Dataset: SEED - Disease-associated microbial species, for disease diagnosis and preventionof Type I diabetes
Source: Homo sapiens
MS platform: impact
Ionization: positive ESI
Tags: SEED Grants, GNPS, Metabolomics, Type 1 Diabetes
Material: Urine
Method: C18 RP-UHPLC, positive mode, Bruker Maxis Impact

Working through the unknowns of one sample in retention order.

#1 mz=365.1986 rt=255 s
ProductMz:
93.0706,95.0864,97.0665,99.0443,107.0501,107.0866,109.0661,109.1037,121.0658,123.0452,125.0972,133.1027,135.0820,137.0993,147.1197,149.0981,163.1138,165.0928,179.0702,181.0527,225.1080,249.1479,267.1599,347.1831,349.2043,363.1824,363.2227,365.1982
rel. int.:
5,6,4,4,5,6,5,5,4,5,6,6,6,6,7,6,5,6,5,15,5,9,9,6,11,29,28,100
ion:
C7H9+,C7H11+,C6H9O+,C5H7O2+,C7H7O+,C8H11+,C7H9O+,-,C8H9O+,C7H7O2+,C8H13O+,C10H13+,C9H11O+,-,-,C10H13O+,C11H15O+,C10H13O2+,C10H11O3+ loss of C10H18O3,-,-,C15H21O3+ loss of C5H8O3,C15H23O4+ loss of C5H6O2,C20H27O5+ loss of H2O,-,-,-,precursor
Annotation: Ion formula probably C20H29O6+. The call may need more than this one scan.

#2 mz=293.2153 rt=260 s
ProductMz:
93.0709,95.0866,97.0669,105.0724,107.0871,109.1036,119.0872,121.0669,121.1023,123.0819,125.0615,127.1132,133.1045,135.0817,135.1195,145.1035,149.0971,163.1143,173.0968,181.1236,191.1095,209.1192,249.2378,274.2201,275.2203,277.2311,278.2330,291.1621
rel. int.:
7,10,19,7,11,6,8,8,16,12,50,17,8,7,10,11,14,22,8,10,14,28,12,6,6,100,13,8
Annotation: By mass alone: 125.0615 C7H9O2+, 121.1023 C9H13+, 107.0871 C8H11+, 95.0866 C7H11+, 93.0709 C7H9+.

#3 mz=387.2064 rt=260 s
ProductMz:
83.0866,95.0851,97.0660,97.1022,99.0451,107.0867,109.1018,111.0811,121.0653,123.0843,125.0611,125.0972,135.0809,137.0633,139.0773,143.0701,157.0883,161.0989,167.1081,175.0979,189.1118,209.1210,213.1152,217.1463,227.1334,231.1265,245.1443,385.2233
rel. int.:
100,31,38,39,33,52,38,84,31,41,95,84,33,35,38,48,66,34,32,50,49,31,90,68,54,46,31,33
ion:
C6H11+,C7H11+,C6H9O+,C7H13+,C5H7O2+,C8H11+,C8H13+,C7H11O+,C8H9O+,-,C7H9O2+,C8H13O+,C9H11O+,-,C8H11O2+,C7H11O3+,-,-,C10H15O2+,C8H15O4+,C9H17O4+ loss of C10H14O4,-,-,-,-,-,-,-
Annotation: Ion formula probably C19H31O8+. This ion alone may not settle the call.

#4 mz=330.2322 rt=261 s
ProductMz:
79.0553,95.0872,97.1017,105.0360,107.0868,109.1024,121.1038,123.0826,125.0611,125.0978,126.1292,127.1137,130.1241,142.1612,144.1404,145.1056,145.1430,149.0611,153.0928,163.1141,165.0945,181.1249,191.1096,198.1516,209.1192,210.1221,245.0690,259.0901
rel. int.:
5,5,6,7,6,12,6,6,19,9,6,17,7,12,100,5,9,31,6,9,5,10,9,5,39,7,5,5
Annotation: By mass alone: 127.1137 C8H15O+, 126.1292 C8H16N+, 125.0978 C8H13O+, 109.1024 C8H13+, 107.0868 C8H11+, 97.1017 C7H13+, 95.0872 C7H11+.

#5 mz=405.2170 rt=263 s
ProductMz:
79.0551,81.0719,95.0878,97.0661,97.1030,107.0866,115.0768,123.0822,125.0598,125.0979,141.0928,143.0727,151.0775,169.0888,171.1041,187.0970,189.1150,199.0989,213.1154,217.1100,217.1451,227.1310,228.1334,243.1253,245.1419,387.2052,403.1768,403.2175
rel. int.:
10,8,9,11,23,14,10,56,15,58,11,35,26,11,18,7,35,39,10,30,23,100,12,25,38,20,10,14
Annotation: Ion formula probably C19H33O9+.

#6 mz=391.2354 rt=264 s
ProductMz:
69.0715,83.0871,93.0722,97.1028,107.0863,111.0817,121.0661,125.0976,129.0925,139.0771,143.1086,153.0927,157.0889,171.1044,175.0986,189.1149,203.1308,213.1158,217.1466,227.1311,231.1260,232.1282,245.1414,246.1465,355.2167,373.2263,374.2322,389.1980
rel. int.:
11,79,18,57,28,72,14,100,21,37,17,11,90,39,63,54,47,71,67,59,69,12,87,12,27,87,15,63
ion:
C5H9+,C6H11+,-,C7H13+,C8H11+,C7H11O+,C8H9O+,C8H13O+,C7H13O2+,C8H11O2+,C8H15O2+,C9H13O2+,-,-,C8H15O4+,-,-,-,-,-,-,-,C12H21O5+ loss of C7H14O3,-,-,C19H33O7+ loss of H2O,-,-
Annotation: Ion formula probably C19H35O8+.

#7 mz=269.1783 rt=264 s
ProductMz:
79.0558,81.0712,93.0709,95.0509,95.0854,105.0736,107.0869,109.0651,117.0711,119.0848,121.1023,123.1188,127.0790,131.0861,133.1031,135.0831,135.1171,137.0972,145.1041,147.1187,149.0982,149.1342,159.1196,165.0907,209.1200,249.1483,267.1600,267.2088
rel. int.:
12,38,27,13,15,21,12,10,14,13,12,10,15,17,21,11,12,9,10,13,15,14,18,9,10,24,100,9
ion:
C6H7+ loss of C9H18O4,C6H9+ loss of C9H16O4,C7H9+ loss of C8H16O4,C6H7O+ loss of C9H18O3,C7H11+ loss of C8H14O4,-,C8H11+ loss of C7H14O4,C7H9O+ loss of C8H16O3,C9H9+ loss of C6H16O4,C9H11+ loss of C6H14O4,C9H13+ loss of C6H12O4,C9H15+ loss of C6H10O4,-,C10H11+ loss of C5H14O4,C10H13+ loss of C5H12O4,-,C10H15+ loss of C5H10O4,C9H13O+ loss of C6H12O3,-,C11H15+ loss of C4H10O4,-,C11H17+ loss of C4H8O4,-,C10H13O2+ loss of C5H12O2,-,-,-,-
Annotation: Ion formula probably C15H25O4+.

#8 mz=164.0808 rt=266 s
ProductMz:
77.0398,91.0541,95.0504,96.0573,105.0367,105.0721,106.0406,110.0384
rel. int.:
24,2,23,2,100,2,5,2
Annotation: Ion formula probably C8H10N3O+. Some main peaks are unassigned, so the spectrum may be mixed.

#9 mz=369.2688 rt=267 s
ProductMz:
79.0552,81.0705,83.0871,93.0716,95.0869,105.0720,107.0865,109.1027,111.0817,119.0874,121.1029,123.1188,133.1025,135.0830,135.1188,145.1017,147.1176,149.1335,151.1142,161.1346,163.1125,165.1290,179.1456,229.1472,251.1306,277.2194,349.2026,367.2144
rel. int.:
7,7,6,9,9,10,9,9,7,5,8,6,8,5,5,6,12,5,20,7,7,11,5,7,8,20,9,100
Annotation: Likely formula C21H36O5 ([M+H]+, ion C21H37O5+). Some main peaks are unassigned, so the spectrum may be mixed.

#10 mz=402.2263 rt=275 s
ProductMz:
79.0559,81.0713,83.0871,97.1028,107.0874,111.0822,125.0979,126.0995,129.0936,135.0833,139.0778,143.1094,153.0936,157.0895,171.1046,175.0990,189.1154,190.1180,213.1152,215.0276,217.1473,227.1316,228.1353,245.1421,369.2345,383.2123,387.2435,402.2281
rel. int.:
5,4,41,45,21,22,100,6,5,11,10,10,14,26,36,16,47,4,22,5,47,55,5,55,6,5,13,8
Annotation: By mass alone: 125.0979 C8H13O+, 111.0822 C7H11O+, 107.0874 C8H11+, 97.1028 C7H13+, 83.0871 C6H11+, 79.0559 C6H7+.

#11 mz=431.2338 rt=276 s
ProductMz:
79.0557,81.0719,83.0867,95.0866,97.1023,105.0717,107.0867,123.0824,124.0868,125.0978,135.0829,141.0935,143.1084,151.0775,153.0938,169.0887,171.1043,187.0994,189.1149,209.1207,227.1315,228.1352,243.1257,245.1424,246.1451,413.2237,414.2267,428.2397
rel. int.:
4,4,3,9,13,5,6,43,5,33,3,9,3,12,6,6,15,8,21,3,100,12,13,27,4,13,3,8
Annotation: Losses from the precursor: H2O to 413.2237. By mass alone: 125.0978 C8H13O+, 123.0824 C8H11O+, 107.0867 C8H11+, 97.1023 C7H13+, 95.0866 C7H11+.

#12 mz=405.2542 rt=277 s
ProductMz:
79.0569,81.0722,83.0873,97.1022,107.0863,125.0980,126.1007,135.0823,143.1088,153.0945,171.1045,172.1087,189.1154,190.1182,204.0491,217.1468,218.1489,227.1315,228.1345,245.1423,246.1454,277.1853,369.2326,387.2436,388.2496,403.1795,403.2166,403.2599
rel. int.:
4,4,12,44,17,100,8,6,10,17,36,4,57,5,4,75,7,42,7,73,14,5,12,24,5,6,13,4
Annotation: Ion formula probably C20H37O8+.

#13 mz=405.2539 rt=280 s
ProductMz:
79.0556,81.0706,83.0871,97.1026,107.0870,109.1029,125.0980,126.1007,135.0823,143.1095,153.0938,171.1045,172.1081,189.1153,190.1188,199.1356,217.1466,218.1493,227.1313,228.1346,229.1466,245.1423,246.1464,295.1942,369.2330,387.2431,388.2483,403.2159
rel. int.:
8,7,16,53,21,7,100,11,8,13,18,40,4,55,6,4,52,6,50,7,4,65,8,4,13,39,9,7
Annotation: Ion formula probably C20H37O8+.

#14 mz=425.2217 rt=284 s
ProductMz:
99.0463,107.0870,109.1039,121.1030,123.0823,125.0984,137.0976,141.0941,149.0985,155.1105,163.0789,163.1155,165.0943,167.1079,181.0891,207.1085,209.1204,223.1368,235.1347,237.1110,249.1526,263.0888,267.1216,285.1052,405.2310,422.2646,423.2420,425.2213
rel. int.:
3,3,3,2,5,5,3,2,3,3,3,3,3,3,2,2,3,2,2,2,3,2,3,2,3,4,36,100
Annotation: By mass alone: 123.0823 C8H11O+, 121.1030 C9H13+, 107.0870 C8H11+.

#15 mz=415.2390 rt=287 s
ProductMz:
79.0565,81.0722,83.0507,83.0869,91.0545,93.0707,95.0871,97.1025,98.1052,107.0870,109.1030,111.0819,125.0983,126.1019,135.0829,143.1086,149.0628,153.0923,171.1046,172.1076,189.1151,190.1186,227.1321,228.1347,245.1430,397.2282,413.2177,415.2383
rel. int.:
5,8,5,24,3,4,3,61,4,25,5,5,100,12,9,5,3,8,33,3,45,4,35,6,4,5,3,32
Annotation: By mass alone: 107.0870 C8H11+, 97.1025 C7H13+, 83.0869 C6H11+.

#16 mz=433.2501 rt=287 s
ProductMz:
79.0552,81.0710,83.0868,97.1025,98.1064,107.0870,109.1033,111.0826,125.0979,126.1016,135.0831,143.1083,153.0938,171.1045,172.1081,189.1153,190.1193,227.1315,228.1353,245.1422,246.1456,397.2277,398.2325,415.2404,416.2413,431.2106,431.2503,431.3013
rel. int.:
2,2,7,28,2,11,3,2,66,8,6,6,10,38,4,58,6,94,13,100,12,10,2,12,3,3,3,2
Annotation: Losses from the precursor: H2O to 415.2404, 2 H2O to 397.2277. By mass alone: 125.0979 C8H13O+, 107.0870 C8H11+, 97.1025 C7H13+, 83.0868 C6H11+.

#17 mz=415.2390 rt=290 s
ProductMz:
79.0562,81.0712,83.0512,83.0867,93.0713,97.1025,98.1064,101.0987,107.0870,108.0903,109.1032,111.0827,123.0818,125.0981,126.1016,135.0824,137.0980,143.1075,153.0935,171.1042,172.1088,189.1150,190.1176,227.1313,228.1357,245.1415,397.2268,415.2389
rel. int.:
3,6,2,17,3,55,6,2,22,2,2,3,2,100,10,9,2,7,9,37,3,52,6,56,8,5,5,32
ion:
-,C6H9+,-,C6H11+,-,C7H13+,-,-,C8H11+,-,-,-,-,C8H13O+,-,C9H11O+,-,C8H15O2+,-,-,-,-,-,-,-,C12H21O5+ loss of C9H14O3,C21H33O7+ loss of H2O,-
Annotation: Ion formula probably C21H35O8+.

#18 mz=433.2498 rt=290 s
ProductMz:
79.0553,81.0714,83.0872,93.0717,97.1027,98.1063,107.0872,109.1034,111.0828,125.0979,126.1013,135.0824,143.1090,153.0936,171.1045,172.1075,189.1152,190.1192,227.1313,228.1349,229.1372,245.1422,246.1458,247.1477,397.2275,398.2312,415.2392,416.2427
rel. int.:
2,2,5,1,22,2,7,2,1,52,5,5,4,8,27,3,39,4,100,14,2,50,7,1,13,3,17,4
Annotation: Losses from the precursor: H2O to 415.2392, 2 H2O to 397.2275. By mass alone: 125.0979 C8H13O+, 107.0872 C8H11+, 97.1027 C7H13+, 83.0872 C6H11+.

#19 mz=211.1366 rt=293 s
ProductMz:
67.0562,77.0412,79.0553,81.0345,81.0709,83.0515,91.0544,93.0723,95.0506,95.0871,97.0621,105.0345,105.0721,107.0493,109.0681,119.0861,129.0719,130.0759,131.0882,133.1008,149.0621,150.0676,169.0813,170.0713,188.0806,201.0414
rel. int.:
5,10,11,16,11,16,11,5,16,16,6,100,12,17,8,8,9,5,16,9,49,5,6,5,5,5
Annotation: By mass alone: 95.0871 C7H11+, 67.0562 C5H7+.
